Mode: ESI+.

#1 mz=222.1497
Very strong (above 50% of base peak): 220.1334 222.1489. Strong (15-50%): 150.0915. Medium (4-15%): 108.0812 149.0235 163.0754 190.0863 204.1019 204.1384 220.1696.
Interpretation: The ion is C13H20NO2+. It comes off at 231 s.

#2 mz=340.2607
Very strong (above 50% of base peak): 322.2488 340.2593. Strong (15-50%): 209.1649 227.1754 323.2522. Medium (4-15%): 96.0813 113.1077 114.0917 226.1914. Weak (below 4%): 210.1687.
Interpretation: [M+H]+ of C18H33N3O3, probably O=C1CCCCCNC(=O)CCCCCNC(=O)CCCCCN1. Likely class: Lactams. It comes off at 231 s.
Structure candidates for C18H33N3O3 [M+H]+, most likely first: O=C1CCCCCNC(=O)CCCCCNC(=O)CCCCCN1: 0.75; other: 0.25
Peak formulas, by exact mass: 96.0813 C6H10N+; 113.1077 C6H13N2+; 114.0917 C6H12NO+; 209.1649 C12H21N2O+; 226.1914 C12H24N3O+; 227.1754 C12H23N2O2+; 322.2488 C18H32N3O2+ (loss of H2O); 340.2593 precursor

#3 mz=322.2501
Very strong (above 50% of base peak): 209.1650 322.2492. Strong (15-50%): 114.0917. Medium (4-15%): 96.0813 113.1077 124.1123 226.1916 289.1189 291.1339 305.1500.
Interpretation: Tentative composition C18H32N3O2+. It comes off at 232 s.
Peak formulas, by exact mass: 96.0813 C6H10N+; 113.1077 C6H13N2+; 114.0917 C6H12NO+; 124.1123 C8H14N+; 209.1650 C12H21N2O+; 226.1916 C12H24N3O+ (loss of C6H8O); 322.2492 precursor

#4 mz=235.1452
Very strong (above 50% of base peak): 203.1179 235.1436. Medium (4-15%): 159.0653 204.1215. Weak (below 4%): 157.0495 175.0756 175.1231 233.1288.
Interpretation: Tentative composition C13H19N2O2+. It comes off at 232 s.
Peak formulas, by exact mass: 203.1179 C12H15N2O+ (loss of CH4O); 235.1436 precursor

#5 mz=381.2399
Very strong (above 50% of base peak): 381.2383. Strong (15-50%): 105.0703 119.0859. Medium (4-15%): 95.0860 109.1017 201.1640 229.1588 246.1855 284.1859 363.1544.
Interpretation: Fragments with one fitting formula: 119.0859 C9H11+, 109.1017 C8H13+, 105.0703 C8H9+, 95.0860 C7H11+. Tentative formulas, best first: C20H33N2O5+ (score 0.28, explains 70%). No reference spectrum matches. It comes off at 233 s.

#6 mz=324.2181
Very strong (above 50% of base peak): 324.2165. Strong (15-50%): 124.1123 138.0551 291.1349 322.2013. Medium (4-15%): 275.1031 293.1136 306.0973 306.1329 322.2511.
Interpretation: Tentative composition C18H30NO4+. It comes off at 234 s.

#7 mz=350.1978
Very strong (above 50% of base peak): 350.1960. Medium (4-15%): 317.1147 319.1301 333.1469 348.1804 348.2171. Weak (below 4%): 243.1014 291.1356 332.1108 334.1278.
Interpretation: Likely metal adduct ion. It comes off at 234 s.

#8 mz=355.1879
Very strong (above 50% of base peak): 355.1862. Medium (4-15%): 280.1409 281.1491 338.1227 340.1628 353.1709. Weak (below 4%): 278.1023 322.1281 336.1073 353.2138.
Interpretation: Likely metal adduct ion. It comes off at 234 s.

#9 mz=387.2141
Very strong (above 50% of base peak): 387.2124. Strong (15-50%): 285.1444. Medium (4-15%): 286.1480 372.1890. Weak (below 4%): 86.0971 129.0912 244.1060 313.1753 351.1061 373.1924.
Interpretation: Fragments with one fitting formula: 86.0971 C5H12N+. Tentative formulas, best first: C18H31N2O7+ (score 0.12, explains 61%). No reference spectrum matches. It comes off at 235 s.

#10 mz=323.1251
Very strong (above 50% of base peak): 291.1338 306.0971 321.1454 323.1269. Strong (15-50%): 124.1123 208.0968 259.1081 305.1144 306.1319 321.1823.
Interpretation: Mass differences fit NH3 to 306.0971, H2O to 305.1144, CH2O2 + H2O to 259.1081. Fragments with one fitting formula: 124.1123 C8H14N+. No confident formula. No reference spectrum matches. It comes off at 235 s.

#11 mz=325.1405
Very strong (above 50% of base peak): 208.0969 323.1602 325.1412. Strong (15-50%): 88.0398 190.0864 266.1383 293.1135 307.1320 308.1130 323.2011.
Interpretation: Tentative composition C15H21N2O6+. This scan alone may not settle the call. It comes off at 236 s.
Structure candidates for C15H17NO6 [M+NH4]+, most likely first: COC(=O)C1C(=O)C(C(=O)c2cc(C)no2)C(=O)CC1(C)C: 0.11; CCC1(O)C(=O)OCc2c1cc1n(c2=O)CCC12OCCO2: 0.06; COC(=O)C1=C(O)C(C(=O)c2cc(C)no2)C(=O)CC1(C)C: 0.04; other: 0.79
Peak formulas, by exact mass: 88.0398 C3H6NO2+; 190.0864 C11H12NO2+; 208.0969 C11H14NO3+; 266.1383 C14H20NO4+ (loss of CHNO2); 293.1135 C14H17N2O5+ (loss of CH4O); 308.1130 C15H18NO6+ (loss of NH3); 325.1412 precursor

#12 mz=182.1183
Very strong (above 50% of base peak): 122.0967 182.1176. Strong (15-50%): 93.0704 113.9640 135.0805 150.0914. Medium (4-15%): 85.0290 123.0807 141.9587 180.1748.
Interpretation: Ion C10H16NO2+, likely [M+H]+ of C10H15NO2; structure open. It comes off at 237 s.
Peak formulas, by exact mass: 85.0290 C4H5O2+ (loss of C6H11N); 93.0704 C7H9+ (loss of C3H7NO2); 122.0967 C8H12N+ (loss of C2H4O2); 123.0807 C8H11O+ (loss of C2H5NO); 135.0805 C9H11O+ (loss of CH5NO); 150.0914 C9H12NO+ (loss of CH4O); 182.1176 precursor

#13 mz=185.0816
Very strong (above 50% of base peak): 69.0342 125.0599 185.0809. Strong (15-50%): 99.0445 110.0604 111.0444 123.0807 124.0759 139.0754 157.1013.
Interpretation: Mass differences fit CH2O2 to 139.0754, C2H4O2 to 125.0599. Fragments with one fitting formula: 99.0445 C5H7O2+, 69.0342 C4H5O+. No confident formula. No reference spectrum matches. It comes off at 237 s.

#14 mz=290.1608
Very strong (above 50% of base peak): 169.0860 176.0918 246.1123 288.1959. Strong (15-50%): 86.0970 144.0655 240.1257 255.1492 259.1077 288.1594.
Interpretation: Tentative composition C13H24NO6+. This scan alone may not settle the call. It comes off at 237 s.

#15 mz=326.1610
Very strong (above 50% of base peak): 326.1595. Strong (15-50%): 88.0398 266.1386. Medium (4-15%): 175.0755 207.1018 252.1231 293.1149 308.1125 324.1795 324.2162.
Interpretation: Ion C16H24NO6+, likely [M+H]+ of C16H23NO6; structure open. Likely class: Carboxylic acids and derivatives. It comes off at 238 s.
Peak formulas, by exact mass: 88.0398 C3H6NO2+; 175.0755 C11H11O2+; 207.1018 C12H15O3+; 252.1231 C13H18NO4+ (loss of C3H6O2); 266.1386 C14H20NO4+ (loss of C2H4O2); 326.1595 precursor

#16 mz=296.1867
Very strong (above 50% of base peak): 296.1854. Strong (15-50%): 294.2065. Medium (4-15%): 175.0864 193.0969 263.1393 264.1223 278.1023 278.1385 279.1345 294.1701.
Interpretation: Tentative composition C16H26NO4+. It comes off at 238 s.

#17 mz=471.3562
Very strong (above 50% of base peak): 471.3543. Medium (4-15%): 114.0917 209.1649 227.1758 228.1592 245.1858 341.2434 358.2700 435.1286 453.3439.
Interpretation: Tentatively NCCCCCC(=O)NCCCCCC(=O)NCCCCCC(=O)NCCCCCC(=O)O (C24H46N4O5, [M+H]+). This scan alone may not settle the call. It comes off at 238 s.
Structure candidates for C24H46N4O5 [M+H]+, most likely first: NCCCCCC(=O)NCCCCCC(=O)NCCCCCC(=O)NCCCCCC(=O)O: 0.59; other: 0.41
Peak formulas, by exact mass: 114.0917 C6H12NO+; 209.1649 C12H21N2O+; 227.1758 C12H23N2O2+; 228.1592 C12H22NO3+; 245.1858 C12H25N2O3+; 341.2434 C18H33N2O4+; 358.2700 C18H36N3O4+; 453.3439 C24H45N4O4+ (loss of H2O); 471.3543 precursor

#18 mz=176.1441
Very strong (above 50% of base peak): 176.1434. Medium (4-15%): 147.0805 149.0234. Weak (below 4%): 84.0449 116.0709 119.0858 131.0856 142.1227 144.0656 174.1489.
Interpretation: Mass differences fit C2H7N to 131.0856. Fragments with one fitting formula: 131.0856 C10H11+, 119.0858 C9H11+. No confident formula. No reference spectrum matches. It comes off at 238 s.

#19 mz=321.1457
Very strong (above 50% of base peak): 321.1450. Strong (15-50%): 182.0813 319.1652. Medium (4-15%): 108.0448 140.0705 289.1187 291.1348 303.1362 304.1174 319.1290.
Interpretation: The ion is C16H21N2O5+. It comes off at 239 s.
Peak formulas, by exact mass: 108.0448 C6H6NO+; 140.0705 C7H10NO2+; 182.0813 C9H12NO3+; 289.1187 C15H17N2O4+ (loss of CH4O); 291.1348 C15H19N2O4+ (loss of CH2O); 303.1362 C16H19N2O4+ (loss of H2O); 304.1174 C16H18NO5+ (loss of NH3); 321.1450 precursor

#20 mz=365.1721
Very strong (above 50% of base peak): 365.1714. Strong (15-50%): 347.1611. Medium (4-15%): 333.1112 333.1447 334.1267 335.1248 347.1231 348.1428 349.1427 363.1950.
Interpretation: Tentative composition C18H25N2O6+. This scan alone may not settle the call. It comes off at 239 s.
Peak formulas, by exact mass: 333.1447 C17H21N2O5+ (loss of CH4O); 335.1248 C16H19N2O6+ (loss of C2H6); 347.1611 C18H23N2O5+ (loss of H2O); 348.1428 C18H22NO6+ (loss of NH3); 365.1714 precursor

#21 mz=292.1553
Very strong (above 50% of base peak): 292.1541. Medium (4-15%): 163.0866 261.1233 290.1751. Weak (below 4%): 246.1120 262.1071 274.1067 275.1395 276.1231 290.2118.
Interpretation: Tentative composition C16H22NO4+. It comes off at 239 s.
Peak formulas, by exact mass: 246.1120 C14H16NO3+ (loss of C2H6O); 262.1071 C14H16NO4+ (loss of C2H6); 276.1231 C15H18NO4+ (loss of CH4); 292.1541 precursor

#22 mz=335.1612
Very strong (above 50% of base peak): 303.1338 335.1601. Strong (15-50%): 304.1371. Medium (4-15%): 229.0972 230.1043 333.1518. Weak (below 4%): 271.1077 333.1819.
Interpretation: Tentative composition C17H23N2O5+. It comes off at 240 s.
Peak formulas, by exact mass: 229.0972 C13H13N2O2+; 303.1338 C16H19N2O4+ (loss of CH4O); 335.1601 precursor

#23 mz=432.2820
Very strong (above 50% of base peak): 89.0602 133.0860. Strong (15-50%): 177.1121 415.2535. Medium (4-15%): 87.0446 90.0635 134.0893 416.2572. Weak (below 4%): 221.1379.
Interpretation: [M+NH4]+ of C18H38O10, probably Nonaethylene glycol, OCCOCCOCCOCCOCCOCCOCCOCCOCCO. Likely class: Organooxygen compounds. It comes off at 240 s.
Structure candidates for C18H38O10 [M+NH4]+, most likely first: Nonaethylene glycol, OCCOCCOCCOCCOCCOCCOCCOCCOCCO: 0.87; other: 0.13
Peak formulas, by exact mass: 87.0446 C4H7O2+; 89.0602 C4H9O2+ (piece *CCOCCO); 133.0860 C6H13O3+ (piece *CCOCCOCCO); 177.1121 C8H17O4+ (piece *CCOCCOCCOCCO); 415.2535 C18H39O10+ (loss of NH3)

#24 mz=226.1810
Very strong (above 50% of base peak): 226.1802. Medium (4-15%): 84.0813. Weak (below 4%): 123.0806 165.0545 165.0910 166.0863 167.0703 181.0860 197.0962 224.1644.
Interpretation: Ion C13H24NO2+, likely [M+H]+ of C13H23NO2; structure open. It comes off at 240 s.
Peak formulas, by exact mass: 84.0813 C5H10N+; 123.0806 C8H11O+; 226.1802 precursor

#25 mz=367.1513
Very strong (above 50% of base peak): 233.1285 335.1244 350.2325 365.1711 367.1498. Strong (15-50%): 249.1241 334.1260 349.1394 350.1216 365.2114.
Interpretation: Mass differences fit H2O to 349.1394, CH4O to 335.1244. No confident formula. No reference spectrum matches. It comes off at 241 s.

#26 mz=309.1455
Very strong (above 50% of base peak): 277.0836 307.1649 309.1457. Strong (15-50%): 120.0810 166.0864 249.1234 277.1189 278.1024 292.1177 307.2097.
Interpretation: Ion C15H21N2O5+, likely [M+H]+ of C15H20N2O5; structure open. It comes off at 241 s.
Peak formulas, by exact mass: 120.0810 C8H10N+; 166.0864 C9H12NO2+; 249.1234 C13H17N2O3+ (loss of C2H4O2); 277.1189 C14H17N2O4+ (loss of CH4O); 278.1024 C14H16NO5+ (loss of CH5N); 292.1177 C15H18NO5+ (loss of NH3); 309.1457 precursor

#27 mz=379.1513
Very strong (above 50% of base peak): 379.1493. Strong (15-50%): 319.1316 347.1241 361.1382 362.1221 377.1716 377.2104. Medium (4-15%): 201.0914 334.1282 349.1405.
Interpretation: Probably not a sample metabolite as such: calcium adduct ion, CaC15H28N2O5Na+. It comes off at 242 s.

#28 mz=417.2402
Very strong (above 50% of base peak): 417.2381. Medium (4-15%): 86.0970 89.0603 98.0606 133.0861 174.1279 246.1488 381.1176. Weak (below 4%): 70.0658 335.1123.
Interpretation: Tentative composition C23H33N2O5+. It comes off at 242 s.
Peak formulas, by exact mass: 70.0658 C4H8N+; 86.0970 C5H12N+; 98.0606 C5H8NO+; 174.1279 C12H16N+; 246.1488 C15H20NO2+; 417.2381 precursor

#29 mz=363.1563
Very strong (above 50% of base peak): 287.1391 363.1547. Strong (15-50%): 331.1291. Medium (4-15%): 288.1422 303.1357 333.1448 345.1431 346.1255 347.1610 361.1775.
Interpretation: Tentative composition C18H23N2O6+. It comes off at 242 s.
Peak formulas, by exact mass: 287.1391 C16H19N2O3+ (loss of C2H4O3); 303.1357 C16H19N2O4+ (loss of C2H4O2); 331.1291 C17H19N2O5+ (loss of CH4O); 333.1448 C17H21N2O5+ (loss of CH2O); 345.1431 C18H21N2O5+ (loss of H2O); 363.1547 precursor

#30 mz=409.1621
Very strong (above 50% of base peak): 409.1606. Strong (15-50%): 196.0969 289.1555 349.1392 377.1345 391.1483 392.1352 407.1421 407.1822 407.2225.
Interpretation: Mass differences fit NH3 to 392.1352, CH4O to 377.1345, C2H4O2 to 349.1392. No confident formula. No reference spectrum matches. It comes off at 243 s.

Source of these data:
Listed for the study as a whole: Synechococcus, environmental samples
MS platform: Q Exactive HF-X
Study design: Interlaboratory comparison of LC-MS analysis of marine dissolved organic matter and algal extracts. Runs are replicate injections of DOM samples and blanks from one lab in positive mode.
Preparation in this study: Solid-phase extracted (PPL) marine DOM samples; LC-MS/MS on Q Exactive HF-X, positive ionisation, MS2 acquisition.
Run details: method: positive mode, MS2, Q Exactive HF-X
Data set: DOM Interlab-LCMS 2021 - lab 18
Accession: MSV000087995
